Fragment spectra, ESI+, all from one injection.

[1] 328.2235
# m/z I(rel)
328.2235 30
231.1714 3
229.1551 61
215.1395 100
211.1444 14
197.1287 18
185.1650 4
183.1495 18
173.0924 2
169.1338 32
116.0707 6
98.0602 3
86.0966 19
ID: [M+H]+ of C16H29N3O4; a weak lead is CCC(C)C(NC(=O)C1CCCN1C(=O)C(N)C(C)C)C(=O)O or something close to it. (p = 0.52). Retention 2.1 min.
Chance of each structure for C16H29N3O4 [M+H]+: Ile-Pro-Val, CCC(C)C(N)C(=O)N1CCCC1C(=O)NC(C(=O)O)C(C)C, p=28%; Leu-Pro-Val, CC(C)CC(N)C(=O)N1CCCC1C(=O)NC(C(=O)O)C(C)C, p=14%; Diprotin B, CC(C)CC(NC(=O)C1CCCN1C(=O)C(N)C(C)C)C(=O)O, p=8%; CCC(C)C(NC(=O)C1CCCN1C(=O)C(N)C(C)C)C(=O)O, p=6%; not listed, p=44%
Annotated peaks: m/z 328.2235 precursor; m/z 229.1551 C11H21N2O3+ (C5H9NO lost); m/z 215.1395 C10H19N2O3+; m/z 211.1444 C11H19N2O2+; m/z 197.1287 C10H17N2O2+; m/z 183.1495 C10H19N2O+; m/z 169.1338 C9H17N2O+; m/z 116.0707 C5H10NO2+; m/z 86.0966 C5H12N+

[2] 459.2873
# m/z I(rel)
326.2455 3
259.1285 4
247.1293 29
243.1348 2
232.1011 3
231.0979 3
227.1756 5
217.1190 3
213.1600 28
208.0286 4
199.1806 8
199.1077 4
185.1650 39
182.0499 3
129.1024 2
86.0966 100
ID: Tentative composition C26H39N2O5+. (p = 0.51). Retention 2.1 min.
Annotated peaks: m/z 259.1285 C11H19N2O5+; m/z 247.1293 C10H19N2O5+; m/z 227.1756 C12H23N2O2+; m/z 213.1600 C11H21N2O2+; m/z 199.1806 C11H23N2O+; m/z 185.1650 C10H21N2O+; m/z 86.0966 C5H12N+

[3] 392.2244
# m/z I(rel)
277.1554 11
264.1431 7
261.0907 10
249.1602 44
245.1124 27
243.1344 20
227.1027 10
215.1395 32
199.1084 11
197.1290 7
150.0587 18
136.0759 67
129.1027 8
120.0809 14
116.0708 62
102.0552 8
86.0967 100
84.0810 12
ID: Low-mass fragments fit 136.0759 C8H10NO+, 129.1027 C6H13N2O+, 120.0809 C8H10N+, 116.0708 C5H10NO2+, 102.0552 C4H8NO2+, 86.0967 C5H12N+, 84.0810 C5H10N+. Possible markers: 136.0759 (tyrosine immonium), 86.0967 (leucine or isoleucine immonium). Retention 2.0 min.

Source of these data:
Organism or sample type: Bacillus subtilis
Acquired on: Q Exactive
Study design: Bacillus subtilis variants recovered before (pre-ST) and after (post-ST) coculture with the soil fungus Setophoma terrestris were profiled by LC-MS/MS. The study asks how the metabolome changed, notably lipopeptides, and what drives the gain of antifungal activity. Many runs here (Bsub4_N) are bioactivity-guided fractions.
Title: Bacillus-Fungus interaction IV
MassIVE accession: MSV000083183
